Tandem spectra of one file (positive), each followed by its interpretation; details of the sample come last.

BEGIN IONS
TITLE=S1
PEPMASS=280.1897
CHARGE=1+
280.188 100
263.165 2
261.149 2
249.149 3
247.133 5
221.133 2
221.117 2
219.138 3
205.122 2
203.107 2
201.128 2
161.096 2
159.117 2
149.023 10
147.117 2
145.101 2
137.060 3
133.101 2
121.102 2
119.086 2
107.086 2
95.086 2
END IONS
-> Composition C14H27NNaO3+; not identified further. Another ion of the same compound would help confirm this. tR 539 s.

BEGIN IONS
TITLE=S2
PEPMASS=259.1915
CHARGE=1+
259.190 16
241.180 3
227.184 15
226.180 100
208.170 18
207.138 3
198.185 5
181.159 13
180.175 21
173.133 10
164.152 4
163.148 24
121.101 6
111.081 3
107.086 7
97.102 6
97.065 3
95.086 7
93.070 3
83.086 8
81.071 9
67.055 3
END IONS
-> C14H27O4+; most likely C14H26O4 as [M+H]+. No structure assigned. Some main peaks are unassigned, so the spectrum may be mixed. tR 539 s.

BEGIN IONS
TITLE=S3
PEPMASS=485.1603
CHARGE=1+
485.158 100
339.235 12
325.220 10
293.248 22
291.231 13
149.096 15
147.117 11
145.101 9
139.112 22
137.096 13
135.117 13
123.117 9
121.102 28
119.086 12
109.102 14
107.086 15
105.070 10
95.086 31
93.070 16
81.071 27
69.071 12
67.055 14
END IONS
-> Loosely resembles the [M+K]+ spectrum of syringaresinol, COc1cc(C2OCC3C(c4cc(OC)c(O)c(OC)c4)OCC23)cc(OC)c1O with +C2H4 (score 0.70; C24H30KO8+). Small ions: 147.117 C11H15+, 145.101 C11H13+, 135.117 C10H15+, 123.117 C9H15+, 119.086 C9H11+, 109.102 C8H13+, 107.086 C8H11+, 105.070 C8H9+, 95.086 C7H11+, 93.070 C7H9+, 81.071 C6H9+, 69.071 C5H9+, 67.055 C5H7+. tR 540 s.

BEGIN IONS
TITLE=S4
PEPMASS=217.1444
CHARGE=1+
204.131 6
203.128 71 C10H19O4+ loss of CH2
189.128 3
185.117 17 C10H17O3+ loss of CH4O
171.117 4
157.122 11 C9H17O2+ loss of C2H4O2
157.102 3
153.091 23 C9H13O2+ loss of C2H8O2
135.081 23 C9H11O+ loss of C2H10O3
126.100 7
125.096 100 C8H13O+ loss of C3H8O3
111.081 3
107.086 23 C8H11+ loss of C3H10O4
98.105 4
97.102 58 C7H13+ loss of C4H8O4
93.070 6 C7H9+ loss of C4H12O4
83.086 16 C6H11+ loss of C5H10O4
81.071 4
79.055 4
69.034 4
67.055 5 C5H7+ loss of C6H14O4
55.055 9 C4H7+ loss of C7H14O4
END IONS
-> Likely Dimethyl azelate, COC(=O)CCCCCCCC(=O)OC (C11H20O4, [M+H]+). Class: Fatty Acyls. tR 540 s.
Ranked candidates for C11H20O4 [M+H]+: Dimethyl azelate, COC(=O)CCCCCCCC(=O)OC, p=0.70; 10-Methoxy-10-oxodecanoic acid, COC(=O)CCCCCCCCC(=O)O, p=0.04; none of these, p=0.26

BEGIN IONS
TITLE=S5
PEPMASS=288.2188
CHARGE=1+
270.279 7
240.168 12
239.164 74 C14H23O3+ loss of CH7NO
223.133 6
211.169 30 C13H23O2+ loss of C2H7NO2
209.154 18 C13H21O2+ loss of C2H9NO2
177.127 25 C12H17O+ loss of C3H13NO3
175.148 7 C13H19+ loss of C2H11NO4
159.117 17 C12H15+ loss of C3H15NO4
135.117 10 C10H15+ loss of C5H15NO4
121.101 5
111.044 6 C6H7O2+ loss of C9H23NO2
106.087 100
102.092 8
88.076 40
85.102 14 C6H13+
81.070 6 C6H9+
72.073 7
72.071 9
71.086 21 C5H11+
70.066 10
57.071 25 C4H9+
END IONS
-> Ion formula probably C15H30NO4+. tR 540 s.

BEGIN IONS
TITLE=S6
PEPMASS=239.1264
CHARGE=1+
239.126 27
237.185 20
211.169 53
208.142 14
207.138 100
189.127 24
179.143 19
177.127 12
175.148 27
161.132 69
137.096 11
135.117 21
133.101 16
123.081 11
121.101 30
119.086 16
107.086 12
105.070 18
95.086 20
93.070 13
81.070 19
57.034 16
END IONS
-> Ion formula probably C11H20NaO4+. Some main peaks are unassigned, so the spectrum may be mixed. tR 541 s.

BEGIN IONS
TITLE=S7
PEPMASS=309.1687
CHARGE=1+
309.167 100 C15H26NaO5+ precursor
307.189 20
307.169 7
291.159 6 C15H24NaO4+ loss of H2O
277.180 7
277.143 7 C14H22NaO4+ loss of CH4O
249.148 7 C15H21O3+ loss of H5NaO2
243.102 8
231.138 7 C15H19O2+ loss of H7NaO3
217.122 6 C14H17O2+ loss of CH9NaO3
213.127 8 C15H17O+ loss of H9NaO4
173.096 6 C12H13O+ loss of C3H13NaO4
159.117 7 C12H15+ loss of C3H11NaO5
145.101 6 C11H13+ loss of C4H13NaO5
135.081 6 C9H11O+ loss of C6H15NaO4
133.101 7 C10H13+ loss of C5H13NaO5
123.081 7 C8H11O+ loss of C7H15NaO4
119.086 8 C9H11+ loss of C6H15NaO5
109.102 7 C8H13+
95.086 8 C7H11+
93.070 8 C7H9+
81.071 7 C6H9+
END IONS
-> Ion formula probably C15H26NaO5+. tR 542 s.

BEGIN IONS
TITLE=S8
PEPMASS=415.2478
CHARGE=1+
415.247 76 C18H40O8P+ precursor
397.236 32 C18H38O7P+ loss of H2O
383.185 32
317.175 56 C12H30O7P+ loss of C6H10O
315.157 35 C12H28O7P+ loss of C6H12O
299.163 42 C12H28O6P+ loss of C6H12O2
297.147 72 C12H26O6P+ loss of C6H14O2
243.100 100 C8H20O6P+ loss of C10H20O2
199.073 99 C6H16O5P+
143.011 58 C2H8O5P+
119.086 34 C9H11+
109.102 33 C8H13+
109.065 31 C7H9O+
107.086 39 C8H11+
101.097 40 C6H13O+
98.985 32 H4O4P+
95.086 33 C7H11+
93.071 31 C7H9+
83.086 45 C6H11+
81.071 34 C6H9+
57.071 62 C4H9+
55.055 61 C4H7+
END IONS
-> Likely bis(2-butoxyethyl) 2-(3-hydroxybutoxy)ethyl phosphate, CCCCOCCOP(=O)(OCCOCCCC)OCCOCCC(C)O or a close isomer (C18H39O8P, [M+H]+). tR 544 s.

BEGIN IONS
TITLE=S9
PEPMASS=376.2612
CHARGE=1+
376.259 100 C21H34N3O3+ precursor
358.249 1 C21H32N3O2+ loss of H2O
345.169 2
343.154 2
317.173 1
315.158 2
303.190 1
302.186 11 C17H24N3O2+ loss of C4H10O
299.165 2
297.149 1
293.186 7 C16H25N2O3+ loss of C5H9N
292.202 4 C16H26N3O2+ loss of C5H8O
285.149 1
275.177 1 C16H23N2O2+ loss of C5H11NO
211.112 1
209.128 4 C11H17N2O2+ loss of C10H17NO
119.086 1 C9H11+
109.101 2 C8H13+
107.086 1 C8H11+
95.086 2 C7H11+
81.071 1 C6H9+
57.071 4 C4H9+
END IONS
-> C21H34N3O3+; most likely C21H33N3O3 as [M+H]+. No structure assigned. tR 544 s.
Ranked candidates for C21H33N3O3 [M+H]+: CC(C)(C)C(=O)Nc1cc(NC(=O)C(C)(C)C)cc(NC(=O)C(C)(C)C)c1, p=0.45; 16-[(aminocarbonyl)hydrazono]stachan-18-oic acid, CC12CCC3C(CCC4C(C)(C(=O)O)CCCC34C)(CC1=NNC(N)=O)C2, p=0.17; none of these, p=0.38

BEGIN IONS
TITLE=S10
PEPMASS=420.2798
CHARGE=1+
420.277 13 C21H42NO5S+ precursor
418.353 19
403.272 17
402.267 100 C21H40NO4S+ loss of H2O
289.293 17
288.290 53 C17H38NO2+ loss of C4H4O3S
271.226 17 C16H31O3+ loss of C5H11NO2S
235.206 22 C16H27O+ loss of C5H15NO4S
217.195 21 C16H25+
137.046 12
134.027 23 C4H8NO2S+
133.101 14 C10H13+
121.101 14
119.086 14 C9H11+
109.102 16 C8H13+
107.086 12 C8H11+
97.102 12 C7H13+
95.086 18 C7H11+
81.071 16 C6H9+
69.071 14 C5H9+
57.071 13 C4H9+
55.055 12 C4H7+
END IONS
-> C21H42NO5S+; most likely C21H41NO5S as [M+H]+. No structure assigned. tR 545 s.

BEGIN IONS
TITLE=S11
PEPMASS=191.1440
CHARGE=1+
191.143 100 C13H19O+ precursor
189.164 7
189.128 10
173.133 3 C13H17+ loss of H2O
173.096 3
163.112 3 C11H15O+ loss of C2H4
149.096 4 C10H13O+ loss of C3H6
149.023 18
147.117 4 C11H15+ loss of C2H4O
145.101 5 C11H13+ loss of C2H6O
135.117 3 C10H15+ loss of C3H4O
135.081 3 C9H11O+ loss of C4H8
133.101 6 C10H13+ loss of C3H6O
131.086 7 C10H11+ loss of C3H8O
121.101 4
121.065 5 C8H9O+ loss of C5H10
119.086 4 C9H11+ loss of C4H8O
107.086 4 C8H11+ loss of C5H8O
105.070 3 C8H9+ loss of C5H10O
95.086 3 C7H11+ loss of C6H8O
93.070 2 C7H9+ loss of C6H10O
81.071 5 C6H9+ loss of C7H10O
END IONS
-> Composition C13H19O+; not identified further. tR 545 s.

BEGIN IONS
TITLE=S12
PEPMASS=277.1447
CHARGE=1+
277.144 36 C16H21O4+ precursor
275.278 10
275.200 13
275.164 19
275.128 8
245.117 9 C15H17O3+ loss of CH4O
217.122 15 C14H17O2+ loss of C2H4O2
203.107 8 C13H15O2+ loss of C3H6O2
203.070 12 C12H11O3+ loss of C4H10O
201.128 8 C14H17O+ loss of C2H4O3
175.076 14 C11H11O2+ loss of C5H10O2
171.117 8 C13H15+ loss of C3H6O4
159.117 9 C12H15+ loss of C4H6O4
157.101 9 C12H13+ loss of C4H8O4
149.023 100 C8H5O3+ loss of C8H16O
145.101 8 C11H13+ loss of C5H8O4
133.101 9 C10H13+ loss of C6H8O4
121.101 9
119.086 9 C9H11+ loss of C7H10O4
95.086 8 C7H11+ loss of C9H10O4
57.071 16 C4H9+
55.055 9 C4H7+
END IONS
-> C16H21O4+; most likely C16H20O4 as [M+H]+. No structure assigned. tR 546 s.

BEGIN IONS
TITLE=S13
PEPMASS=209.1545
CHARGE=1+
209.154 100 C13H21O2+ precursor
207.138 5
191.107 2
181.101 3
162.136 2
161.133 4 C12H17+ loss of CH4O2
149.133 3 C11H17+ loss of C2H4O2
149.096 4 C10H13O+ loss of C3H8O
147.117 2 C11H15+ loss of C2H6O2
135.117 3 C10H15+ loss of C3H6O2
135.081 2 C9H11O+ loss of C4H10O
133.101 4 C10H13+ loss of C3H8O2
121.101 4
119.086 3 C9H11+ loss of C4H10O2
109.102 3 C8H13+ loss of C5H8O2
107.086 4 C8H11+ loss of C5H10O2
105.070 2 C8H9+ loss of C5H12O2
95.086 4 C7H11+ loss of C6H10O2
93.070 4 C7H9+ loss of C6H12O2
84.960 2
81.071 4 C6H9+ loss of C7H12O2
57.034 2 C3H5O+ loss of C10H16O
END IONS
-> Composition C13H21O2+; not identified further. tR 547 s.

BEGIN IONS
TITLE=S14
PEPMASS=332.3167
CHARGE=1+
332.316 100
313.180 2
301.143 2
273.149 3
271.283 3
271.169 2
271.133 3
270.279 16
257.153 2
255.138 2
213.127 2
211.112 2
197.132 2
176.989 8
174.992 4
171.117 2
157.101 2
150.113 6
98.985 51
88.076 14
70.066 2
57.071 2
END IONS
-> Ion formula probably C19H42NO3+. tR 548 s.

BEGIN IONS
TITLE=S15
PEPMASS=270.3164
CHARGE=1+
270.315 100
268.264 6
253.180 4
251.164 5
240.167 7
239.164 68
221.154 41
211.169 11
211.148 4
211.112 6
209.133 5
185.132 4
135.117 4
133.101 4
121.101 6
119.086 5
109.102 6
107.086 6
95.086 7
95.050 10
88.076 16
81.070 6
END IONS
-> Ion formula probably C18H40N+. tR 548 s.

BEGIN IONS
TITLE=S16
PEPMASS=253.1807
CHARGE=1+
253.180 25 C15H25O3+ precursor
251.164 17
221.154 48 C14H21O2+ loss of CH4O
209.133 7
195.117 9
191.143 7 C13H19O+ loss of C2H6O2
177.127 8 C12H17O+ loss of C3H8O2
163.112 7 C11H15O+ loss of C4H10O2
159.117 9 C12H15+ loss of C3H10O3
135.117 8 C10H15+ loss of C5H10O3
135.081 9 C9H11O+ loss of C6H14O2
133.101 10 C10H13+ loss of C5H12O3
121.101 11
119.086 10 C9H11+ loss of C6H14O3
109.102 10 C8H13+ loss of C7H12O3
107.086 13 C8H11+ loss of C7H14O3
98.985 100
97.065 7 C6H9O+ loss of C9H16O2
95.086 14 C7H11+ loss of C8H14O3
95.050 17 C6H7O+ loss of C9H18O2
93.070 10 C7H9+ loss of C8H16O3
81.070 11 C6H9+ loss of C9H16O3
END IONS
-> C15H25O3+; most likely C15H24O3 as [M+H]+. No structure assigned. tR 548 s.

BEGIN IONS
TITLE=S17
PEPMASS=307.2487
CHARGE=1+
291.159 9
289.180 13
263.164 7
247.133 9
203.128 19
187.112 7
173.154 13 C10H21O2+ loss of C6H14O3
159.117 7 C12H15+ loss of C4H20O5
157.122 13 C9H17O2+ loss of C7H18O3
135.080 6 C9H11O+ loss of C7H24O4
133.101 6 C10H13+ loss of C6H22O5
125.096 20 C8H13O+ loss of C8H22O4
123.081 6 C8H11O+ loss of C8H24O4
119.086 8 C9H11+ loss of C7H24O5
117.091 9 C6H13O2+ loss of C10H22O3
115.112 12 C7H15O+ loss of C9H20O4
115.039 30 C5H7O3+ loss of C11H28O2
107.086 8 C8H11+
97.102 10 C7H13+
95.086 8 C7H11+
59.050 100 C3H7O+
57.071 17 C4H9+
END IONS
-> C16H35O5+; most likely C16H34O5 as [M+H]+. No structure assigned. Class: Organooxygen compounds. tR 548 s.

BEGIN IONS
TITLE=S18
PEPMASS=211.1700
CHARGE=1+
211.169 21 C13H23O2+ precursor
209.154 100
209.133 23
183.117 18
175.148 22 C13H19+ loss of 2 H2O
169.101 19
156.102 18
151.112 13 C10H15O+ loss of C3H8O
139.112 30 C9H15O+ loss of C4H8O
135.117 15 C10H15+ loss of C3H8O2
133.101 20 C10H13+ loss of C3H10O2
121.101 44
119.086 18
109.102 22 C8H13+ loss of C5H10O2
107.086 14 C8H11+ loss of C5H12O2
95.086 32 C7H11+ loss of C6H12O2
93.070 19 C7H9+ loss of C6H14O2
85.065 20 C5H9O+ loss of C8H14O
81.071 25 C6H9+ loss of C7H14O2
69.071 12 C5H9+ loss of C8H14O2
57.071 13 C4H9+ loss of C9H14O2
57.034 65 C3H5O+ loss of C10H18O
END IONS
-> Composition C13H23O2+; not identified further. tR 548 s.

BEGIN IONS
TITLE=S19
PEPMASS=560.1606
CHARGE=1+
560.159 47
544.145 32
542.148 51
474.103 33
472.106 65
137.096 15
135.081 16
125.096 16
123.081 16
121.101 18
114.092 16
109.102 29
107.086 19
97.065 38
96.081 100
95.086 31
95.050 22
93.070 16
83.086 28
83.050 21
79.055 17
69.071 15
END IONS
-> Formula candidates: C27H30NO10S+ (95% of fragment height). Precursor loses H2O to 542.148. Small ions: 109.102 C8H13+, 107.086 C8H11+, 97.065 C6H9O+, 96.081 C6H10N+, 95.086 C7H11+, 95.050 C6H7O+, 93.070 C7H9+, 83.086 C6H11+, 83.050 C5H7O+, 79.055 C6H7+, 69.071 C5H9+. tR 549 s.

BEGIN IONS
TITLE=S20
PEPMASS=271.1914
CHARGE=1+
269.175 14
251.164 12
240.168 15
239.164 100 C14H23O3+ loss of CH4O
221.154 59 C14H21O2+ loss of CH6O2
213.128 13
211.169 12 C13H23O2+ loss of C2H4O2
211.149 12
211.112 20
186.222 13
185.133 12 C14H17+ loss of CH10O4
121.101 16
119.086 12 C9H11+ loss of C6H16O4
111.044 14 C6H7O2+ loss of C9H20O2
109.065 11 C7H9O+ loss of C8H18O3
107.086 12 C8H11+ loss of C7H16O4
95.086 15 C7H11+ loss of C8H16O4
93.070 12 C7H9+ loss of C8H18O4
88.076 39
81.071 13 C6H9+ loss of C9H18O4
71.086 15 C5H11+
57.071 18 C4H9+
END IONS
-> C15H27O4+; most likely C15H26O4 as [M+H]+. No structure assigned. tR 549 s.

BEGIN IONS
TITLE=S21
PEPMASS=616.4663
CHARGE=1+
291.217 3
233.175 9 C12H25O4+
208.923 2
176.137 2
175.133 20 C9H19O3+
145.102 2
135.081 2
133.101 2
123.081 2
118.095 2
117.091 44 C6H13O2+
115.076 6 C6H11O2+
109.102 2
109.065 3
107.086 2
101.097 2
99.081 3
95.050 2
81.071 2
60.053 2
59.050 100 C3H7O+
57.034 7 C3H5O+
END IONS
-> Likely PPG (10), CC(O)COC(C)COC(C)COC(C)COC(C)COC(C)COC(C)COC(C)COC(C)COC(C)CO (C30H62O11, [M+NH4]+). Class: Organooxygen compounds. tR 550 s.
Ranked candidates for C30H62O11 [M+NH4]+: PPG (10), CC(O)COC(C)COC(C)COC(C)COC(C)COC(C)COC(C)COC(C)COC(C)COC(C)CO, p=0.79; CC(O)COC(C)COC(C)COC(C)COC(C)COCC(C)OCC(C)OCC(C)OCC(C)OCC(C)O, p=0.06; none of these, p=0.15

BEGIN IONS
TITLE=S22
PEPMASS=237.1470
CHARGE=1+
237.147 100 C12H22NaO3+ precursor
235.169 25
221.154 88
207.138 81
189.128 42
179.143 38 C12H19O+ loss of H3NaO2
161.133 39 C12H17+ loss of H5NaO3
147.117 31 C11H15+ loss of CH7NaO3
145.101 19 C11H13+ loss of CH9NaO3
133.101 21 C10H13+ loss of C2H9NaO3
123.081 20 C8H11O+ loss of C4H11NaO2
121.101 20
119.086 27 C9H11+ loss of C3H11NaO3
109.102 20 C8H13+ loss of C4H9NaO3
109.065 54 C7H9O+ loss of C5H13NaO2
107.086 22 C8H11+ loss of C4H11NaO3
105.070 20 C8H9+ loss of C4H13NaO3
95.086 35 C7H11+ loss of C5H11NaO3
95.050 26 C6H7O+ loss of C6H15NaO2
93.070 20 C7H9+ loss of C5H13NaO3
81.071 30 C6H9+ loss of C6H13NaO3
57.034 25 C3H5O+ loss of C9H17NaO2
END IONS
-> Ion formula probably C12H22NaO3+. The call may need more than this one scan. tR 550 s.

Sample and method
Listed for the study as a whole: Synechococcus, environmental samples
Acquired on: Q Exactive HF-X
Study design: Interlaboratory comparison of LC-MS analysis of marine dissolved organic matter and algal extracts. Runs are replicate injections of DOM samples and blanks from one lab in positive mode.
Preparation in this study: Solid-phase extracted (PPL) marine DOM samples; LC-MS/MS on Q Exactive HF-X, positive ionisation, MS2 acquisition.
Method: positive mode, MS2, Q Exactive HF-X
Title: DOM Interlab-LCMS 2021 - lab 18
Accession: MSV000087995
